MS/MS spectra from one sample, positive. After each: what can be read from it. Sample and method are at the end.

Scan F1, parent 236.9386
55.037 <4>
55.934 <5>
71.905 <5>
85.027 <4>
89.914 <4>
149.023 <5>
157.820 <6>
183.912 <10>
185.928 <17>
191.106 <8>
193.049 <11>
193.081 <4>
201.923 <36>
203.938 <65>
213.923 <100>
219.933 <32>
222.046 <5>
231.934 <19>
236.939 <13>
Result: Likely inorganic or metal-containing ion. RT 0.6 min.

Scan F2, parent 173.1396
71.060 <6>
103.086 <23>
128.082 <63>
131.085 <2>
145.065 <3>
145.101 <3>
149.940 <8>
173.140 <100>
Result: Ion C7H17N4O+, likely [M+H]+ of C7H16N4O; structure open. RT 2.2 min.
Annotated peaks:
  71.060 = C3H7N2+
  103.086 = C4H11N2O+
  128.082 = C5H10N3O+
  173.140 = C7H17N4O+ precursor

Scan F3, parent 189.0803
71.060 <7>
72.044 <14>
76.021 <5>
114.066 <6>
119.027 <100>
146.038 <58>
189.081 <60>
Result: Ion C6H13N4OS+, likely [M+H]+ of C6H12N4OS; structure open. RT 3.0 min.
Structure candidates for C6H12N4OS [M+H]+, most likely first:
  CN(C)c1nsc(OCCN)n1 (in silico) (14%)
  none of these (86%)
Annotated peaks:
  71.060 = C3H7N2+
  72.044 = C3H6NO+
  76.021 = C2H6NS+
  114.066 = C4H8N3O+
  119.027 = C3H7N2OS+
  146.038 = C4H8N3OS+
  189.081 = C6H13N4OS+ precursor

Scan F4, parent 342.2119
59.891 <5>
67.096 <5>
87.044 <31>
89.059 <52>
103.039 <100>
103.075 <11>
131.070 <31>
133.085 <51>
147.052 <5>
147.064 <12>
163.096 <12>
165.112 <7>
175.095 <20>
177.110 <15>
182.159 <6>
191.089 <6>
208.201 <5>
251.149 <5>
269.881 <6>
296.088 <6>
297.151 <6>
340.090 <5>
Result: [M+NH4]+ of C14H28O8; a weak lead is CCOC(=O)COCCOCCOCCOCCOCCO or something close to it. RT 3.6 min.
Structure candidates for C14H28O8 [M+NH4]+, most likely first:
  CCOC(=O)COCCOCCOCCOCCOCCO (42%)
  none of these (58%)
Annotated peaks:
  87.044 = C4H7O2+
  89.059 = C4H9O2+
  103.039 = C4H7O3+
  103.075 = C5H11O2+
  131.070 = C6H11O3+
  133.085 = C6H13O3+
  147.064 = C6H11O4+
  163.096 = C7H15O4+
  165.112 = C7H17O4+
  175.095 = C8H15O4+
  251.149 = C11H23O6+

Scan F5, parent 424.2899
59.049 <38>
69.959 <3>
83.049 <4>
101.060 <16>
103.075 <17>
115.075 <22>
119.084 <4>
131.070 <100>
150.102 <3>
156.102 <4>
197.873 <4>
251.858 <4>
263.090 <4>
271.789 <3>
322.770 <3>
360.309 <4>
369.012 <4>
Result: Tentative composition C20H42NO8+. This ion alone may not settle the call. RT 10.5 min.
Annotated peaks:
  59.049 = C3H7O+
  83.049 = C5H7O+
  101.060 = C5H9O2+
  103.075 = C5H11O2+
  115.075 = C6H11O2+
  131.070 = C6H11O3+

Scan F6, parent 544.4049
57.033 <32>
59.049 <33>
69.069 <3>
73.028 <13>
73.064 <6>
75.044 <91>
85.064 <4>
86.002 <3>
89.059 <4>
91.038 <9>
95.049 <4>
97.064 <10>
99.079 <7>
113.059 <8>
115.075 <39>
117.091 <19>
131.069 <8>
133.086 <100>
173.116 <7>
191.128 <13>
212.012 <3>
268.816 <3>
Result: Ion C26H58NO10+, likely [M+NH4]+ of C26H54O10; structure open. RT 11.0 min.
Annotated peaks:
  57.033 = C3H5O+
  59.049 = C3H7O+
  73.028 = C3H5O2+
  73.064 = C4H9O+
  75.044 = C3H7O2+
  91.038 = C3H7O3+
  97.064 = C6H9O+
  99.079 = C6H11O+
  113.059 = C6H9O2+
  115.075 = C6H11O2+
  117.091 = C6H13O2+
  133.086 = C6H13O3+
  191.128 = C9H19O4+

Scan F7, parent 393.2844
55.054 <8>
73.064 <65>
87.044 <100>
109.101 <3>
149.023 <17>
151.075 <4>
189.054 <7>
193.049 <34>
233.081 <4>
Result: Small ions: 87.044 C4H7O2+, 73.064 C4H9O+, 55.054 C4H7+. No confident formula. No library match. RT 11.9 min.

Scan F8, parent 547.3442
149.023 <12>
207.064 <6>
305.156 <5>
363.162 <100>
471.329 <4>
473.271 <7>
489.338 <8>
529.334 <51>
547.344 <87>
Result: Losses from the precursor: H2O to 529.334. Formula candidates: C32H51O5S+ (score 0.57, explains 94%). Under C32H51O5S+: fragments: 529.334 C32H49O4S+, 489.338 C30H49O3S+, 473.271 C28H41O4S+, 363.162 C20H27O4S+, 305.156 C18H25O2S+, 207.064 C11H11O4+, 149.023 C8H5O3+. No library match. RT 16.3 min.

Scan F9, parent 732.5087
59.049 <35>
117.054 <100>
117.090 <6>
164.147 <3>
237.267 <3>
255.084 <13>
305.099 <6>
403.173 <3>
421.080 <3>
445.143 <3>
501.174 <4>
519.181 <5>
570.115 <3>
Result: Small ions: 117.054 C5H9O3+, 59.049 C3H7O+. No confident formula. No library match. RT 17.1 min.

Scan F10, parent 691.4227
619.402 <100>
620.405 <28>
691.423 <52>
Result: Ion C33H64NaO13+, likely [M+Na]+ of C33H64O13; structure open. This ion alone may not settle the call. RT 17.2 min.

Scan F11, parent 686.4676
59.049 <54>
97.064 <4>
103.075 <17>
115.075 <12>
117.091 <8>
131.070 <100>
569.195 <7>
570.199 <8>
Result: Ion C33H68NO13+, likely [M+NH4]+ of C33H64O13; structure open. RT 17.3 min.
Annotated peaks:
  59.049 = C3H7O+
  97.064 = C6H9O+
  103.075 = C5H11O2+
  115.075 = C6H11O2+
  117.091 = C6H13O2+
  131.070 = C6H11O3+

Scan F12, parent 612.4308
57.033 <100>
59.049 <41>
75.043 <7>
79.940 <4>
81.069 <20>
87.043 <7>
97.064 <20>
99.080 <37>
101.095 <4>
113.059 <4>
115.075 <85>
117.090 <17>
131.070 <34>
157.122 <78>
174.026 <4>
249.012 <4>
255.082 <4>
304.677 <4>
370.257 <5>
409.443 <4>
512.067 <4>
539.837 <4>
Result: Tentative composition C30H62NO11+. RT 18.4 min.
Annotated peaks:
  57.033 = C3H5O+
  59.049 = C3H7O+
  75.043 = C3H7O2+
  81.069 = C6H9+
  87.043 = C4H7O2+
  97.064 = C6H9O+
  99.080 = C6H11O+
  101.095 = C6H13O+
  113.059 = C6H9O2+
  115.075 = C6H11O2+
  117.090 = C6H13O2+
  131.070 = C6H11O3+
  157.122 = C9H17O2+

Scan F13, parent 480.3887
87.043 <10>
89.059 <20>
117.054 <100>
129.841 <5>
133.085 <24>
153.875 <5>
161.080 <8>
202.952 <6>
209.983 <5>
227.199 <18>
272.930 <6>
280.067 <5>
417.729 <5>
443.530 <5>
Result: Ion C25H54NO7+, likely [M+NH4]+ of C25H50O7; structure open. A better scan would help confirm this. RT 20.2 min.
Structure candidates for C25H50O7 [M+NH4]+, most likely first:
  CCCCCCCCCCCCCCOCCOCCOCCOCCOCC(=O)OC (in silico) (20%)
  none of these (80%)
Annotated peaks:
  87.043 = C4H7O2+
  117.054 = C5H9O3+
  161.080 = C7H13O4+

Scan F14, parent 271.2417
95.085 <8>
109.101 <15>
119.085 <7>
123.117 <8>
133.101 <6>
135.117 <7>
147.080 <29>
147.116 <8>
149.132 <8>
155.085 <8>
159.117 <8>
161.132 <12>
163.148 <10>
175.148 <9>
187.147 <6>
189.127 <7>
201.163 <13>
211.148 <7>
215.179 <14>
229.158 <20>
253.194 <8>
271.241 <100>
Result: Ion formula C20H31+; adduct and structure open. RT 20.5 min.
Annotated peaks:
  95.085 = C7H11+
  109.101 = C8H13+
  119.085 = C9H11+
  123.117 = C9H15+
  133.101 = C10H13+
  135.117 = C10H15+
  147.116 = C11H15+
  149.132 = C11H17+
  159.117 = C12H15+
  161.132 = C12H17+
  163.148 = C12H19+
  175.148 = C13H19+
  187.147 = C14H19+
  201.163 = C15H21+
  215.179 = C16H23+
  271.241 = C20H31+ precursor

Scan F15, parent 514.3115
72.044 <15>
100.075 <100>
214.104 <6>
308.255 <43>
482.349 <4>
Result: Small ions: 100.075 C5H10NO+, 72.044 C3H6NO+. No confident formula. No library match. RT 21.0 min.

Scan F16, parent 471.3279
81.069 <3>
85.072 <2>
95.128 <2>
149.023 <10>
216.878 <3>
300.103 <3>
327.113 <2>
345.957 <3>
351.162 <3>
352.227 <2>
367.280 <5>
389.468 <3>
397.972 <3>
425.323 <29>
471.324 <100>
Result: Losses from the precursor: CH2O2 to 425.323. Small ions: 81.069 C6H9+. Formula candidates: C24H48NaO7+ (score 0.09, explains 44%). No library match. RT 21.0 min.

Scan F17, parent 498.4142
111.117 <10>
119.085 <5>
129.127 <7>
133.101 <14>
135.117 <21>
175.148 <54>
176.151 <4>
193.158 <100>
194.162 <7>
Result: Tentative composition C29H56NO5+. RT 21.2 min.
Annotated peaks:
  111.117 = C8H15+
  119.085 = C9H11+
  129.127 = C8H17O+
  133.101 = C10H13+
  135.117 = C10H15+
  175.148 = C13H19+
  193.158 = C13H21O+

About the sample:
Source given for the study: environmental samples
Instrument: Q Exactive
Preparation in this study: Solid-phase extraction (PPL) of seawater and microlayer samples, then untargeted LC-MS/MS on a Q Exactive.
Setting: seaspray mesocosm
Material: filter
Extract: solid-phase extraction (PPL)
Data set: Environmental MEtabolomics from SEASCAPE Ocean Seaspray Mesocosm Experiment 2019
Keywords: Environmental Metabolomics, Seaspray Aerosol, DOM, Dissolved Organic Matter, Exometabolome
